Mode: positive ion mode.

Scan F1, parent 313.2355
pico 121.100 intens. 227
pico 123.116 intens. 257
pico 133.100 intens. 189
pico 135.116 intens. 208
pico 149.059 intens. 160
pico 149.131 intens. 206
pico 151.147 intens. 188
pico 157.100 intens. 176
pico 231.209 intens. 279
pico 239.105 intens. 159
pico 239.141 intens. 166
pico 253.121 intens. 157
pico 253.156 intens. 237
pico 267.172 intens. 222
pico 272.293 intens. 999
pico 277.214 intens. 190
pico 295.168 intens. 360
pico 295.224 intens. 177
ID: Losses from the precursor: H2O to 295.224, 2 H2O to 277.214. Fragments: 231.209 C17H27+, 135.116 C10H15+, 123.116 C9H15+, 121.100 C9H13+. Ion formula C18H33O4+; adduct and structure open. RT 520 s.

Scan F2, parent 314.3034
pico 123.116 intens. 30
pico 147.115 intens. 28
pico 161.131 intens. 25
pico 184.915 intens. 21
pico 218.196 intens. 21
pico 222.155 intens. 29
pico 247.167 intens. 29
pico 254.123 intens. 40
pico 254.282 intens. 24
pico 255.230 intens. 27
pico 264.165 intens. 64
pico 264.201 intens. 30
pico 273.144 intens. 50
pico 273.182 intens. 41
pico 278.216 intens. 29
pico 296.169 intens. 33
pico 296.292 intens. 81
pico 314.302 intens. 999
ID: Losses from the precursor: H2O to 296.292, C3H9N to 255.230, C2H4O2 to 254.282. Fragment formulas: 296.292 C19H38NO+, 123.116 C9H15+. Ion formula C19H40NO2+; adduct and structure open. RT 540 s.

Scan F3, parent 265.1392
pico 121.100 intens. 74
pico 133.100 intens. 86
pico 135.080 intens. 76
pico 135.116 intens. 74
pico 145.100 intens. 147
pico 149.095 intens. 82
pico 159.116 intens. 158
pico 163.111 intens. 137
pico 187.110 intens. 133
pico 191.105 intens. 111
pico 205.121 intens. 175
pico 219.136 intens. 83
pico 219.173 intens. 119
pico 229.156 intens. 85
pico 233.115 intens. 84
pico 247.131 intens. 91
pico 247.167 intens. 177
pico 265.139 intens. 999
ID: Ion C13H22NaO4+, likely [M+Na]+ of C13H22O4; structure open. Another ion of the same compound would help confirm this. Estimated probability 0.89. RT 478 s.

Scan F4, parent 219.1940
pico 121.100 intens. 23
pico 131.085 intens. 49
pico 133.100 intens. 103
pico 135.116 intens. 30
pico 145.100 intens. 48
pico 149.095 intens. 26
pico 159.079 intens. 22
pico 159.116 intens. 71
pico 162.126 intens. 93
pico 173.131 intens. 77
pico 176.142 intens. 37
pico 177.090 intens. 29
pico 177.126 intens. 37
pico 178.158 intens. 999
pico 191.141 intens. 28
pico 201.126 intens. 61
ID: Best ion formula, uncertain: C12H27O3+. RT 539 s.

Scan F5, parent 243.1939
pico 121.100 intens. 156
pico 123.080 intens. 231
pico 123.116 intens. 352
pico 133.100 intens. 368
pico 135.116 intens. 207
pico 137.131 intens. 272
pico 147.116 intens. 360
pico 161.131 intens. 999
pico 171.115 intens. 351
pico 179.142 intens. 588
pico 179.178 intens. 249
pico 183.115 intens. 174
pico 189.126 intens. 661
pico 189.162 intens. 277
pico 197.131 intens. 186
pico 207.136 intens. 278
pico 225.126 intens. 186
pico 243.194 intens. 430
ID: Losses from the precursor: 3 H2O to 189.162, CH2O2 + H2O to 179.178. Main product ions: 179.142 C12H19O+, 161.131 C12H17+, 147.116 C11H15+, 133.100 C10H13+. Ion C14H27O3+, likely [M+H]+ of C14H26O3; structure open. Estimated probability 0.86. RT 515 s.

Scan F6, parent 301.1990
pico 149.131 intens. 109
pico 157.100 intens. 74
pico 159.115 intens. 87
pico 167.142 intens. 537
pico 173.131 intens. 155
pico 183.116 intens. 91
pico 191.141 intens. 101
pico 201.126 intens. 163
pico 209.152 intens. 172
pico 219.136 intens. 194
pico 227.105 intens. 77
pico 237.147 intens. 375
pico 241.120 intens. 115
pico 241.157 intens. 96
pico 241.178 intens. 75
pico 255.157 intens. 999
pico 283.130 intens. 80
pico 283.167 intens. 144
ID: Losses from the precursor: C2H6O to 255.157. Peaks explained: 255.157 C14H23O4+, 167.142 C11H19O+. Ion C16H29O5+, likely [M+H]+ of C16H28O5; structure open. Estimated probability 0.83. RT 532 s.

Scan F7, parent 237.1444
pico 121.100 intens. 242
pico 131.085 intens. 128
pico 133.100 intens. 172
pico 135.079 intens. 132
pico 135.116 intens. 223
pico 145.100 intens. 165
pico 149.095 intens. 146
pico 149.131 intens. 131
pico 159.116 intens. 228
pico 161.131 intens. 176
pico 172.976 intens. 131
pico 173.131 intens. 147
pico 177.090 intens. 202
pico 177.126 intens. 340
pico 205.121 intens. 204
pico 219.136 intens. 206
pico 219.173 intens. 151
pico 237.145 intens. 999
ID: Peaks explained: 177.126 C12H17O+, 159.116 C12H15+, 121.100 C9H13+. Best ion formula, uncertain: C12H22NaO3+. Estimated probability 0.69. RT 506 s.

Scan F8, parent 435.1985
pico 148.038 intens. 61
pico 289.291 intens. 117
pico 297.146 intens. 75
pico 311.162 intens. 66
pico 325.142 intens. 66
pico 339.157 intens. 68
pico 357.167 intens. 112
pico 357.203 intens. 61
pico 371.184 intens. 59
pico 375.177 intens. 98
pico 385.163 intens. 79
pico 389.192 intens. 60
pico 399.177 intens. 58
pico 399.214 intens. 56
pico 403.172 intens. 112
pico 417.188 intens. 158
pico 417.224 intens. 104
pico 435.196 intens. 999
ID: Losses from the precursor: H2O to 417.188, CH4O to 403.172, CH2O2 to 389.192, C2H4O2 to 375.177. Assigned ions: 417.188 C23H29O7+, 403.172 C22H27O7+, 375.177 C21H27O6+, 357.167 C21H25O5+. Ion C23H31O8+, likely [M+H]+ of C23H30O8; structure open. Estimated probability 0.84. RT 451 s.

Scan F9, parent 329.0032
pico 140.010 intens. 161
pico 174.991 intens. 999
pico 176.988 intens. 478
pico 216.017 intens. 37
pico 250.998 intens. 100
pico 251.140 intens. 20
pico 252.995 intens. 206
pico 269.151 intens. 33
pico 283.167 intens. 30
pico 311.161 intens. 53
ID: Tentatively Tris(1-chloro-2-propyl)phosphate, CC(CCl)OP(=O)(OC(C)CCl)OC(C)CCl or a related isomer (C9H18Cl3O4P, [M+H]+). The selected precursor is its M+2 isotope peak. Estimated probability 0.61. RT 493 s.

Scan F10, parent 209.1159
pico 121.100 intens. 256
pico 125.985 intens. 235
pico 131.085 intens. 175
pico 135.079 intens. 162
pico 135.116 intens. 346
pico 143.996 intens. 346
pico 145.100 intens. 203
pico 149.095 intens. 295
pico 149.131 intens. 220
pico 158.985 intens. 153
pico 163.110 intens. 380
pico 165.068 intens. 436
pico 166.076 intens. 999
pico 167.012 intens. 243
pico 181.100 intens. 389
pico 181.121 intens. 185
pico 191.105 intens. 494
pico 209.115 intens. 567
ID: Losses from the precursor: H2O to 191.105, CH2O2 to 163.110, C2H4O2 to 149.095, C2H2O3 to 135.116. Fragments: 191.105 C12H15O2+, 163.110 C11H15O+, 135.116 C10H15+. Ion formula C12H17O3+; adduct and structure open. RT 482 s.

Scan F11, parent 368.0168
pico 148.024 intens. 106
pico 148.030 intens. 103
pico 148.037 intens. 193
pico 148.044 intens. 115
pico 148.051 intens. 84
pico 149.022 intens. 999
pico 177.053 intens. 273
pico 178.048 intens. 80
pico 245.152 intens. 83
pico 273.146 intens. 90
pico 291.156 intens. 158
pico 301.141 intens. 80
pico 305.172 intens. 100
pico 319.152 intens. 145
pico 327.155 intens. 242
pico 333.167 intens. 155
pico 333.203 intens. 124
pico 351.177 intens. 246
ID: Unassigned. RT 475 s.

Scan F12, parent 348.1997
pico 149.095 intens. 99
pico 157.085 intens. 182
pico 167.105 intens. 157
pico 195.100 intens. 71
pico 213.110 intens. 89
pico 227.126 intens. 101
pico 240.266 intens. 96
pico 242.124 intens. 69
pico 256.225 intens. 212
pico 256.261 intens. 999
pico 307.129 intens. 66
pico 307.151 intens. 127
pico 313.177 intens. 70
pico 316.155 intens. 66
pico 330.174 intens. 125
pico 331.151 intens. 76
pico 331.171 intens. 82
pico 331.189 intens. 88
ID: Low-mass fragments fit 157.085 C8H13O3+, 149.095 C10H13O+. RT 452 s.

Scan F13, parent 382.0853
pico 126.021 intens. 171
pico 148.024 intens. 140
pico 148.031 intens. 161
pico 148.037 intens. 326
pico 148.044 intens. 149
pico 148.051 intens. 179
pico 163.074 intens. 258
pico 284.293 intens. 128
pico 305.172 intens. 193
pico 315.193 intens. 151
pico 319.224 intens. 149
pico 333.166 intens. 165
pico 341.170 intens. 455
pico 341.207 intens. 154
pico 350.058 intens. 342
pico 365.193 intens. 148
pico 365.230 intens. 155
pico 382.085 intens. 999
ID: Losses from the precursor: CH4O to 350.058. RT 541 s.

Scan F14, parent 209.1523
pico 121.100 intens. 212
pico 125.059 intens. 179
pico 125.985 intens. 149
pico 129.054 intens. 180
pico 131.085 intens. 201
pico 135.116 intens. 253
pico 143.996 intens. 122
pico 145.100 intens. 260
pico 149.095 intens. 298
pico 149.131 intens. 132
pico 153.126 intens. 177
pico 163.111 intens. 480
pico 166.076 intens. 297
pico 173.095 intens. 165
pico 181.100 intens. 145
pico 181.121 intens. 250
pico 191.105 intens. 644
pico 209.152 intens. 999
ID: Losses from the precursor: C2H4 to 181.121, C2H6O to 163.111, C2H4O2 to 149.131. Main product ions: 163.111 C11H15O+, 149.095 C10H13O+, 145.100 C11H13+. Ion formula C13H21O2+; adduct and structure open. Estimated probability 0.98. RT 480 s.

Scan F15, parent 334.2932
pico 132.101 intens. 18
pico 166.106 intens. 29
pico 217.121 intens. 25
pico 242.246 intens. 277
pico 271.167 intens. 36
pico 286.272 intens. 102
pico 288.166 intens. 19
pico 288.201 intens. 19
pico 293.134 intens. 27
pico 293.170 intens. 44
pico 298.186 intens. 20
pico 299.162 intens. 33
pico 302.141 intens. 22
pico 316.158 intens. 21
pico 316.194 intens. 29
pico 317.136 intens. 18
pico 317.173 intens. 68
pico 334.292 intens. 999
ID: Ion C18H40NO4+, likely [M+H]+ of C18H39NO4; structure open. Estimated probability 0.73. RT 461 s.

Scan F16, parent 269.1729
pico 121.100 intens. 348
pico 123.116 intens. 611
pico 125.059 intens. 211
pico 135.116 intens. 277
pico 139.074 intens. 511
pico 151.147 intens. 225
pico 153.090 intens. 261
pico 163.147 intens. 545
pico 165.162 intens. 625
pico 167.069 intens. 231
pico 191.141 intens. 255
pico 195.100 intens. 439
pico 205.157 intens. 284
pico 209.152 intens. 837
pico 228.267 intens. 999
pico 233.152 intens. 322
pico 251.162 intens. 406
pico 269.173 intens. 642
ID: Losses from the precursor: H2O to 251.162, 2 H2O to 233.152, C2H4O2 to 209.152, C6H10O4 to 123.116. Assigned ions: 209.152 C13H21O2+, 165.162 C12H21+. Ion C15H25O4+, likely [M+H]+ of C15H24O4; structure open. Estimated probability 0.90. RT 507 s.

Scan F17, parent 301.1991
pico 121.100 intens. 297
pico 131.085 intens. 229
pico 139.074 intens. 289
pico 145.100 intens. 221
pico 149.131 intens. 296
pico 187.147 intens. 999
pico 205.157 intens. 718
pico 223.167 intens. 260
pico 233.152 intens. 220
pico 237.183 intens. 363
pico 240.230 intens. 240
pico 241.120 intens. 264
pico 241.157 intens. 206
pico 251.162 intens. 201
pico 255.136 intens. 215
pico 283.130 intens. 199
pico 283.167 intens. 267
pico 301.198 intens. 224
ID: Losses from the precursor: CH2O2 + H2O to 237.183. Fragments: 237.183 C15H25O2+, 205.157 C14H21O+, 187.147 C14H19+, 149.131 C11H17+, 139.074 C8H11O2+, 121.100 C9H13+. Ion C16H29O5+, likely [M+H]+ of C16H28O5; structure open. Estimated probability 0.82. RT 469 s.

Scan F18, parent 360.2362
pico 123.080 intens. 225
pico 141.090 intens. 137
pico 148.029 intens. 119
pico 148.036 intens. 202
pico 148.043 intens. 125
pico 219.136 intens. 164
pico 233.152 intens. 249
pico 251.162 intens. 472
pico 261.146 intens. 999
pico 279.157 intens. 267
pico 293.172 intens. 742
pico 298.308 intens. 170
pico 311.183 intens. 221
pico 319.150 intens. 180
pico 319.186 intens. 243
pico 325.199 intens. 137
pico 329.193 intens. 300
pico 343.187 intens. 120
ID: Losses from the precursor: CH5N to 329.193, H2O + NH3 to 325.199. Assigned ions: 293.172 C17H25O4+, 261.146 C16H21O3+, 251.162 C15H23O3+. Best ion formula, uncertain: C18H34NO6+. Estimated probability 0.55. RT 519 s.

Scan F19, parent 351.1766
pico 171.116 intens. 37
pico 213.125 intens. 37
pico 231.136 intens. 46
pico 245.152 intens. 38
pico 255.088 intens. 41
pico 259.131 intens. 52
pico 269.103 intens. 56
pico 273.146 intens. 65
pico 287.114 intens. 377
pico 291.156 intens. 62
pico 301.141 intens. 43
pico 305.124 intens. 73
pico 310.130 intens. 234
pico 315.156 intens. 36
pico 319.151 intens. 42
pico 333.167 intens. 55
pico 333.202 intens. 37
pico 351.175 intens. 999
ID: Losses from the precursor: H2O to 333.167, CH4O to 319.151, C2H4O2 to 291.156. Low-mass fragments fit 171.116 C13H15+. RT 474 s.

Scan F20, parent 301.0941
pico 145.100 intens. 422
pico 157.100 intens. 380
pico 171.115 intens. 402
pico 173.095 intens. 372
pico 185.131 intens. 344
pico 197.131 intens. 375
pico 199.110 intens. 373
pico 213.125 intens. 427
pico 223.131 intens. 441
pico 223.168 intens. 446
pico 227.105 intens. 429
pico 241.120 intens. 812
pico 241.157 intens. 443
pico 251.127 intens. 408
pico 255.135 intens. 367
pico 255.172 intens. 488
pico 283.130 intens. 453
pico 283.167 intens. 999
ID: Low-mass fragments fit 145.100 C11H13+. RT 491 s.

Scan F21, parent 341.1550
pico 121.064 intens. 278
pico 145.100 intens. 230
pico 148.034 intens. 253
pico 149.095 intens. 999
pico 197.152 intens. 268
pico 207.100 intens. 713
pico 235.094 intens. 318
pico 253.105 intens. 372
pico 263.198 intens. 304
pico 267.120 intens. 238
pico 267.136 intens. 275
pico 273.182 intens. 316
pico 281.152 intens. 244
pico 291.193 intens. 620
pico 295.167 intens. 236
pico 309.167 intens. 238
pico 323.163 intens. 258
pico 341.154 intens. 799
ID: Low-mass fragments fit 149.095 C10H13O+, 145.100 C11H13+, 121.064 C8H9O+. RT 527 s.

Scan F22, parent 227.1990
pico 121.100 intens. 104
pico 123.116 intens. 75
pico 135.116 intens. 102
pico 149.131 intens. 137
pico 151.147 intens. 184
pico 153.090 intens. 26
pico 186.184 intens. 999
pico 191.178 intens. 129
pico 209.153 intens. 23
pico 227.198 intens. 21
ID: Losses from the precursor: 2 H2O to 191.178. Fragment formulas: 191.178 C14H23+, 151.147 C11H19+, 149.131 C11H17+. Ion C14H27O2+, likely [M+H]+ of C14H26O2; structure open. Much of the strong signal is not assigned to this ion. RT 521 s.

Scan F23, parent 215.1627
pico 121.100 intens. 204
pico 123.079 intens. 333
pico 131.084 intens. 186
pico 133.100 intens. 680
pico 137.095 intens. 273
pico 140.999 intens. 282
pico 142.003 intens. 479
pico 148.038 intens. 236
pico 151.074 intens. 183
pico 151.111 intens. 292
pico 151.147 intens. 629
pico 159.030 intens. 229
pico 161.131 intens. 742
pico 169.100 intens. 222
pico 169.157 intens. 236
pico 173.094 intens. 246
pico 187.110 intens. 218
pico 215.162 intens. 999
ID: Losses from the precursor: CH2O2 to 169.157, 3 H2O to 161.131, CH2O2 + H2O to 151.147. Best ion formula, uncertain: C12H23O3+. The call may need more than this one scan. RT 444 s.

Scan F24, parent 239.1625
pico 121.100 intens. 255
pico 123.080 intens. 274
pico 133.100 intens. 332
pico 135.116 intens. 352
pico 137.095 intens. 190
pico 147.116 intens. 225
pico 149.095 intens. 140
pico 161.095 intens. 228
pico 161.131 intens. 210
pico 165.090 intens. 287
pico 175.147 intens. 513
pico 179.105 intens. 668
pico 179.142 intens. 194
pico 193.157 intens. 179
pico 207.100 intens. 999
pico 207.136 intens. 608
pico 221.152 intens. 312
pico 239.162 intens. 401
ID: Losses from the precursor: H2O to 221.152, CH4O to 207.136, C2H4O2 to 179.142, CH2O2 + H2O to 175.147. Fragment formulas: 207.136 C13H19O2+, 179.105 C11H15O2+, 175.147 C13H19+, 135.116 C10H15+. Ion formula C14H23O3+; adduct and structure open. Estimated probability 0.99. RT 450 s.

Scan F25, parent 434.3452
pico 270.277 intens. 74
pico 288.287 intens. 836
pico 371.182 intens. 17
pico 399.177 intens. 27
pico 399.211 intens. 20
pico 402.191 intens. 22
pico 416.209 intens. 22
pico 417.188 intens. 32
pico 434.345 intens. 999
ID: Losses from the precursor: C6H10O4 to 288.287. Tentative formulas, best first: C23H48NO6+ (score 0.57, explains 44%). If C23H48NO6+: main product ions: 288.287 C17H38NO2+, 270.277 C17H36NO+. RT 444 s.

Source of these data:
Listed for the study as a whole: Synechococcus, environmental samples
Acquired on: Orbitrap Fusion
Preparation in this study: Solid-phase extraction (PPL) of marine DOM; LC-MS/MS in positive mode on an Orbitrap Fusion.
Method: positive mode MS2, Orbitrap Fusion
Material: marine DOM (PPL extract)
Dataset: DOM Interlab-LCMS 2021 - lab20
Tags: DOM, Inter-Lab study
Repository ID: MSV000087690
